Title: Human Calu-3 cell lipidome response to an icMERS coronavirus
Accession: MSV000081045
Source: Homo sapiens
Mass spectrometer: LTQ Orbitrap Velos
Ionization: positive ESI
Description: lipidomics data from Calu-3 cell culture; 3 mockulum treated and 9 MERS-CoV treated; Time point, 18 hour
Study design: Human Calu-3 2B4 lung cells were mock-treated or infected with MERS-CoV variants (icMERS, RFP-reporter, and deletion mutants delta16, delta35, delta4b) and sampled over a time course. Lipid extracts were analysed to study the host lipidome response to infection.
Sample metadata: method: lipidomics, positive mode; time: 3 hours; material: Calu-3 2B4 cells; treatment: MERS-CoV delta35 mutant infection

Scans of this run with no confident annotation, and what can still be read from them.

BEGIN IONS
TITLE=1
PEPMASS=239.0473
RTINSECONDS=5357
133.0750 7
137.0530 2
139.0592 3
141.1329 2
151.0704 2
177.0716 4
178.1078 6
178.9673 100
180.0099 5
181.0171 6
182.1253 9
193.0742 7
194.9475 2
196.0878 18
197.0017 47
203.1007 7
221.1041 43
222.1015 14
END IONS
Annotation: Likely inorganic or metal-containing ion. A better scan would help confirm this.

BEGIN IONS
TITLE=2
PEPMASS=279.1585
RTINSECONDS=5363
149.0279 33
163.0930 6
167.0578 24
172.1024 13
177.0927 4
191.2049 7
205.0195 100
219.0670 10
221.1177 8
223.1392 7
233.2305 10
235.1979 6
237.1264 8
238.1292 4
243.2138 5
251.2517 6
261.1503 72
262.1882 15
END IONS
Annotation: Ion formula probably C16H23O4+. Some main peaks are unassigned, so the spectrum may be mixed.

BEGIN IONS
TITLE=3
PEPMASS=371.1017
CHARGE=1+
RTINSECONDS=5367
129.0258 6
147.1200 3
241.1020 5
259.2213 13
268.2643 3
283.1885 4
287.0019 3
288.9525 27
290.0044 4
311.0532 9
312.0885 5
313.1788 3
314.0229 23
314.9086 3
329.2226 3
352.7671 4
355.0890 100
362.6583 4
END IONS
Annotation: Likely siloxane background ion. A better scan would help confirm this.

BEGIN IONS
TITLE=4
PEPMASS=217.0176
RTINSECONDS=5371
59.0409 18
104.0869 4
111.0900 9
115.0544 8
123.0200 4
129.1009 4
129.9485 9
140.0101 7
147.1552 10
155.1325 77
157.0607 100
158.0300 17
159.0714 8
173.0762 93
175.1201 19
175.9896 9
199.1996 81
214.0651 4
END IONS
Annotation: No formula scored well. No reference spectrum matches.

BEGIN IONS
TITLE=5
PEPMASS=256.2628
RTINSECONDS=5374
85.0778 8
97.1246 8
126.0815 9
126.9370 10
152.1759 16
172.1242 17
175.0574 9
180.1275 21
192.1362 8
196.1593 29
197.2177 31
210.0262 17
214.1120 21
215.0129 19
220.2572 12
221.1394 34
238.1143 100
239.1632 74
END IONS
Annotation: Ion formula probably C16H34NO+. A better scan would help confirm this.

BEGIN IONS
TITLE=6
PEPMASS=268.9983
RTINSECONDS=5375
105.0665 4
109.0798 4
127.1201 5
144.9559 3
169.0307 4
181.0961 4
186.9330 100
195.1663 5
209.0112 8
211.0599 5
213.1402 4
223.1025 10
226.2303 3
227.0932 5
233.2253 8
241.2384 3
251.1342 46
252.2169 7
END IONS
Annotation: Reads as salt cluster ion (C6H9O6Na4+). A better scan would help confirm this.

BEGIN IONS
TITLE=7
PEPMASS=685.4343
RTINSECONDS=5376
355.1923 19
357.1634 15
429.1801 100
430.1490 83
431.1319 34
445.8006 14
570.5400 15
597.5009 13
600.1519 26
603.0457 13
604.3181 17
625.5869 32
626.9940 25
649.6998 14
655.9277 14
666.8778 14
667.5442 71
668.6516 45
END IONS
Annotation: The ion is C42H63NaO4P+. Another ion of the same compound would help confirm this.

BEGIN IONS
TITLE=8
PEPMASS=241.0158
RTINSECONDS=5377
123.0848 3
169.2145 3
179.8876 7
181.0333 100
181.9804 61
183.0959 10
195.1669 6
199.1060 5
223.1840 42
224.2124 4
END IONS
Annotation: Likely inorganic or metal-containing ion. A better scan would help confirm this.

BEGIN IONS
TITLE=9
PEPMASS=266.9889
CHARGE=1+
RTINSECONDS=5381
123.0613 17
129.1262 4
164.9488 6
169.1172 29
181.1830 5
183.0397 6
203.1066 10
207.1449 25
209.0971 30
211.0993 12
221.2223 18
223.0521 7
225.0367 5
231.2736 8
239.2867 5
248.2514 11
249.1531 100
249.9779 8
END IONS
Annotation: Likely inorganic or metal-containing ion. A better scan would help confirm this.

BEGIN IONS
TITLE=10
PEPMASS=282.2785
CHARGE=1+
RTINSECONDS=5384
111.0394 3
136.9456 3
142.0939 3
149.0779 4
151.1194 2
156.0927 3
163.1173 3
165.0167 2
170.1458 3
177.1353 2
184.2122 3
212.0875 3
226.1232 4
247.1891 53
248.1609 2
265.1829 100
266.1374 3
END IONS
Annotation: Ion formula probably C18H36NO+. A better scan would help confirm this. Some main peaks are unassigned, so the spectrum may be mixed.

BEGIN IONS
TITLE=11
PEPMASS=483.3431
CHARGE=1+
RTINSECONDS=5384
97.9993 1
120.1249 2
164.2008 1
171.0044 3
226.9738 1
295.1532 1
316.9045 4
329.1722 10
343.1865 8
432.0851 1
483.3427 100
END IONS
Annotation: Tentatively 2-O-(8-methylnonyl) 1-O-undecyl benzene-1,2-dicarboxylate, CCCCCCCCCCCOC(=O)c1ccccc1C(=O)OCCCCCCCC(C)C or a related isomer (C29H48O4, [M+Na]+).
Candidates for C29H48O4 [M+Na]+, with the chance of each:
- 1-O-decyl 2-O-undecyl benzene-1,2-dicarboxylate, CCCCCCCCCCCOC(=O)c1ccccc1C(=O)OCCCCCCCCCC 27%
- 1-O-decyl 2-O-(9-methyldecyl) benzene-1,2-dicarboxylate, CCCCCCCCCCOC(=O)c1ccccc1C(=O)OCCCCCCCCC(C)C 10%
- CC(C)CCCCCCCCOC(=O)c1ccccc1C(=O)OCCCCCCCC(C)C 7%
- 2-O-(8-methylnonyl) 1-O-undecyl benzene-1,2-dicarboxylate, CCCCCCCCCCCOC(=O)c1ccccc1C(=O)OCCCCCCCC(C)C 5%
- other 51%
Peak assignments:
- 97.9993: C4H2O3+•
- 329.1722: C18H26NaO4+ (C11H22 lost)
- 343.1865: C19H28NaO4+ (C10H20 lost)
- 483.3427: C29H48NaO4+ precursor

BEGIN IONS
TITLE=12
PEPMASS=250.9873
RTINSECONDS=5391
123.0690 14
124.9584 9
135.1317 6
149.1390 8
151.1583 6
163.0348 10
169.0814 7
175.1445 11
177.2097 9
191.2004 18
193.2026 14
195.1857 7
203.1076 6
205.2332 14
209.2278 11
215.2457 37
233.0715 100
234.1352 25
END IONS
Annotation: Likely inorganic or metal-containing ion. A better scan would help confirm this.

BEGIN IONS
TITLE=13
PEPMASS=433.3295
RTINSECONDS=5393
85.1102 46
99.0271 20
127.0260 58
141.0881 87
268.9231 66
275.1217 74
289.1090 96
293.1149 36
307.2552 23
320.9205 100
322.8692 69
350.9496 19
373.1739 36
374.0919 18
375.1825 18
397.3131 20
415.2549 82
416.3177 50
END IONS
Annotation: Ion formula probably C27H45O4+. A better scan would help confirm this. Some main peaks are unassigned, so the spectrum may be mixed.

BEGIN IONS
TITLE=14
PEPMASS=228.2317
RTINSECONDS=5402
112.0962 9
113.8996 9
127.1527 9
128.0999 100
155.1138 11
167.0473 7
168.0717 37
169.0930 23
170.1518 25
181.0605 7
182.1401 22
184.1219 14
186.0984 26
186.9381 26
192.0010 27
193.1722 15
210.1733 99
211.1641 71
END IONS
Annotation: Ion formula probably C14H30NO+. Some main peaks are unassigned, so the spectrum may be mixed.
